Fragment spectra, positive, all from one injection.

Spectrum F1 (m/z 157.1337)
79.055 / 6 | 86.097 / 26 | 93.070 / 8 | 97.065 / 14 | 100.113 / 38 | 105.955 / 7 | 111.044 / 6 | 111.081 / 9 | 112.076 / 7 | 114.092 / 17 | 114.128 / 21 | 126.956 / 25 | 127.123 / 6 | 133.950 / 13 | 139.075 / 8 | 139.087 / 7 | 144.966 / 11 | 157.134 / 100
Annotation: Best ion formula, uncertain: C8H17N2O+. (p = 0.78). RT 29 s.
Assigned peaks: m/z 79.055 C6H7+; m/z 86.097 C5H12N+; m/z 93.070 C7H9+; m/z 97.065 C6H9O+; m/z 100.113 C6H14N+; m/z 111.081 C7H11O+; m/z 112.076 C6H10NO+; m/z 114.092 C6H12NO+; m/z 114.128 C7H16N+; m/z 127.123 C7H15N2+; m/z 157.134 C8H17N2O+ precursor

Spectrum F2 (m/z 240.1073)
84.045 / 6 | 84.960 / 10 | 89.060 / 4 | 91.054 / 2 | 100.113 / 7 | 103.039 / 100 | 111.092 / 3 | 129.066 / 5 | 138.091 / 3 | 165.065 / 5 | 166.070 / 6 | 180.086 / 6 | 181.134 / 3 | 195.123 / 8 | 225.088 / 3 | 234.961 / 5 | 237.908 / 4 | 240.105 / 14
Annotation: Best ion formula, uncertain: C8H18NO7+. (p = 0.51). RT 29 s.
Assigned peaks: m/z 84.045 C4H6NO+; m/z 89.060 C4H9O2+; m/z 100.113 C6H14N+; m/z 103.039 C4H7O3+; m/z 180.086 C6H14NO5+

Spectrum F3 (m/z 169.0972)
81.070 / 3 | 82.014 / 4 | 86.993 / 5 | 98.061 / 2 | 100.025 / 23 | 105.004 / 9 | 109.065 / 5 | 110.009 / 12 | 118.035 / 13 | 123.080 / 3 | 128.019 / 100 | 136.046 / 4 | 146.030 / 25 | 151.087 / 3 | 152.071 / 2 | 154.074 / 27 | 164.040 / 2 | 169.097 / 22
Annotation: Best ion formula, uncertain: C8H13N2O2+. Some main peaks are unassigned, so the spectrum may be mixed. RT 30 s.

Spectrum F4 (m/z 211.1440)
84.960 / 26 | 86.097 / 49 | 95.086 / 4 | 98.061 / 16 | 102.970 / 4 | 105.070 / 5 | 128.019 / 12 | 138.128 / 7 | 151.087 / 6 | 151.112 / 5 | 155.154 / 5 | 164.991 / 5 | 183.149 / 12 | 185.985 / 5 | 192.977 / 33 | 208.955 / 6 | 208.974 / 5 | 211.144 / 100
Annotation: Best ion formula, uncertain: C11H19N2O2+. Likely class: Carboxylic acids and derivatives. (p = 0.90). RT 31 s.
Assigned peaks: m/z 86.097 C5H12N+; m/z 95.086 C7H11+; m/z 98.061 C5H8NO+; m/z 105.070 C8H9+; m/z 138.128 C9H16N+; m/z 151.087 C8H11N2O+; m/z 151.112 C10H15O+; m/z 155.154 C9H19N2+; m/z 183.149 C10H19N2O+; m/z 211.144 C11H19N2O2+ precursor

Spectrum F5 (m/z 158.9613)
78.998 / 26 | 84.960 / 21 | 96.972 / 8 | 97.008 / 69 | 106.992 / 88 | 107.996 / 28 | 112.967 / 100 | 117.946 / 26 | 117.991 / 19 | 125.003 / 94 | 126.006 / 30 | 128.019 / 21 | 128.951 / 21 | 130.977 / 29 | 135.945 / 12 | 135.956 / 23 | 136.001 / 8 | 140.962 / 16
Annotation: Likely inorganic or metal-containing ion. (p = 0.80). RT 32 s.

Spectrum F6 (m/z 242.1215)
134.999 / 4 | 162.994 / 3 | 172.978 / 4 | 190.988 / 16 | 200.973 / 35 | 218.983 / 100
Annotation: Ion formula C11H17N2O4+; adduct and structure open. The selected precursor is its M+1 isotope peak. RT 32 s.

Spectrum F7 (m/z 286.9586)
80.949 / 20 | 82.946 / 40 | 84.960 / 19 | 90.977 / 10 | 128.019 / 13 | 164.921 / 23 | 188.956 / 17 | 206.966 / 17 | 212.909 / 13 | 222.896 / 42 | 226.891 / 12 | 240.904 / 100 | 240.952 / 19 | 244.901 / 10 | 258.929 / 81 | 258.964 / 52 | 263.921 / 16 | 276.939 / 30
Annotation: Likely inorganic or metal-containing ion. (p = 0.80). RT 33 s.

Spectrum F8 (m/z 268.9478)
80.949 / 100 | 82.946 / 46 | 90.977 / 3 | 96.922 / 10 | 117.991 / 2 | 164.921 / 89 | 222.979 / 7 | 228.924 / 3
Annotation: Likely inorganic or metal-containing ion. (p = 0.80). RT 34 s.

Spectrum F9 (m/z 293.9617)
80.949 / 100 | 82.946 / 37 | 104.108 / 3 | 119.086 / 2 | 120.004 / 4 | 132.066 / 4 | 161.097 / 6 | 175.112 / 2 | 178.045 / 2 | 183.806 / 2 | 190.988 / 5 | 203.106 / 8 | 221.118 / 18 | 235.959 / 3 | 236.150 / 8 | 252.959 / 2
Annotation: Likely inorganic or metal-containing ion. A better scan would help confirm this. (p = 0.78). RT 35 s.

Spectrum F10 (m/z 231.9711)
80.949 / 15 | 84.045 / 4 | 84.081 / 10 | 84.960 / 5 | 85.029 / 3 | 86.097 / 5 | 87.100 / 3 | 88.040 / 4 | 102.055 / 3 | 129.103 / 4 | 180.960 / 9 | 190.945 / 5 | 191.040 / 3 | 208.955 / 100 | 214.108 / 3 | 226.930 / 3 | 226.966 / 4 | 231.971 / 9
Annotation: Likely inorganic or metal-containing ion. (p = 0.80). RT 36 s.

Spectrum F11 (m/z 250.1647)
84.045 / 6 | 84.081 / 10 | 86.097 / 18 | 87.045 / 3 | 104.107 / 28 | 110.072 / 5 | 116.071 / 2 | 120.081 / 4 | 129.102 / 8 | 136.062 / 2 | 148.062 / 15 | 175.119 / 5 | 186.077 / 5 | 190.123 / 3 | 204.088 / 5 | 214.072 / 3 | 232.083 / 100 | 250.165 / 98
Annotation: Mass differences fit C6H10O4 to 104.107. Fragments with one fitting formula: 148.062 C6H6N5+, 129.102 C6H13N2O+, 104.107 C5H14NO+, 86.097 C5H12N+, 84.081 C5H10N+. RT 38 s.

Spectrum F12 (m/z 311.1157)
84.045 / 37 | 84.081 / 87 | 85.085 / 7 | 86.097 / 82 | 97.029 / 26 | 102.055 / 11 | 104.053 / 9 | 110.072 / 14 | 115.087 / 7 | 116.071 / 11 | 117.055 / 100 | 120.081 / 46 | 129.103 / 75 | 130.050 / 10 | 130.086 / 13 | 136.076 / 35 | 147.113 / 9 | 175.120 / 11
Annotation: Fragments with one fitting formula: 147.113 C6H15N2O2+, 136.076 C8H10NO+, 130.086 C6H12NO2+, 130.050 C5H8NO3+, 129.103 C6H13N2O+, 120.081 C8H10N+, 117.055 C5H9O3+, 116.071 C5H10NO2+, 115.087 C5H11N2O+, 110.072 C5H8N3+, 102.055 C4H8NO2+, 97.029 C5H5O2+, 86.097 C5H12N+, 84.081 C5H10N+. RT 38 s.

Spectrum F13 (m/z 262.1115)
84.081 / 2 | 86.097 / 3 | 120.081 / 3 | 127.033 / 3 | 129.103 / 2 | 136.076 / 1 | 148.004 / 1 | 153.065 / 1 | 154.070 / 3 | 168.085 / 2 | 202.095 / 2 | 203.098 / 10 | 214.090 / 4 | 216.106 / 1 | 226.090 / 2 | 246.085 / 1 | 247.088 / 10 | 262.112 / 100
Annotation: Ion formula C10H17N2O6+; adduct and structure open. The selected precursor is its M+1 isotope peak. RT 39 s.

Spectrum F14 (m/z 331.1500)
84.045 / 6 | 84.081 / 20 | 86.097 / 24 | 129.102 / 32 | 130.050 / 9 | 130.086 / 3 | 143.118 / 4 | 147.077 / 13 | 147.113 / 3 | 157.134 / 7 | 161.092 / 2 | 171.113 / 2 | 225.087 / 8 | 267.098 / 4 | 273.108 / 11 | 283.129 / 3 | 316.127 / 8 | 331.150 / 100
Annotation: Ion C14H23N2O7+, likely [M+H]+ of C14H22N2O7; structure open. A better scan would help confirm this. (p = 0.73). RT 39 s.
Structure candidates for C14H22N2O7 [M+H]+, most likely first: 7% Euhalothece-362, COC1=C(NC(C)C(=O)O)CC(O)(CO)CC1=NC=C(O)CO; 4% COC1=C(NCCCC(=O)O)CC(O)(CO)CC1=NCC(=O)O; 89% something else
Assigned peaks: m/z 84.045 C4H6NO+; m/z 84.081 C5H10N+; m/z 86.097 C5H12N+; m/z 129.102 C6H13N2O+; m/z 130.050 C5H8NO3+; m/z 130.086 C6H12NO2+; m/z 143.118 C7H15N2O+; m/z 147.077 C5H11N2O3+; m/z 147.113 C6H15N2O2+; m/z 157.134 C8H17N2O+; m/z 161.092 C6H13N2O3+; m/z 171.113 C8H15N2O2+; m/z 225.087 C10H13N2O4+; m/z 267.098 C12H15N2O5+; m/z 273.108 C11H17N2O6+; m/z 283.129 C13H19N2O5+; m/z 316.127 C13H20N2O7+•; m/z 331.150 C14H23N2O7+ precursor

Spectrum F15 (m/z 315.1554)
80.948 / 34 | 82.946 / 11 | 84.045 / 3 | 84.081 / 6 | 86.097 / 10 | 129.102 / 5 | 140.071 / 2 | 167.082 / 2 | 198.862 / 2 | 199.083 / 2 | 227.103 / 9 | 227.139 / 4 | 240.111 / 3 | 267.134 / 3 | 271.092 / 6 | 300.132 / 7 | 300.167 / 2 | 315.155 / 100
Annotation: Ion C14H23N2O6+, likely [M+H]+ of C14H22N2O6; structure open. A better scan would help confirm this. (p = 0.87). RT 42 s.
Assigned peaks: m/z 84.045 C4H6NO+; m/z 84.081 C5H10N+; m/z 86.097 C5H12N+; m/z 129.102 C6H13N2O+; m/z 140.071 C7H10NO2+; m/z 167.082 C8H11N2O2+; m/z 227.103 C10H15N2O4+; m/z 227.139 C11H19N2O3+; m/z 267.134 C13H19N2O4+; m/z 271.092 C11H15N2O6+; m/z 300.132 C13H20N2O6+•; m/z 315.155 C14H23N2O6+ precursor

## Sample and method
Source given for the study: environmental samples
MS platform: Q Exactive
Preparation in this study: Seawater organic matter extracted (PPL solid phase extraction); LC-MS/MS on Q Exactive, positive mode, DDA versus IODA acquisition.
Material: seawater dissolved organic matter
Method: DDA acquisition, positive mode
Dataset: IODA Seawater Metabolomics from California Redtide 2020
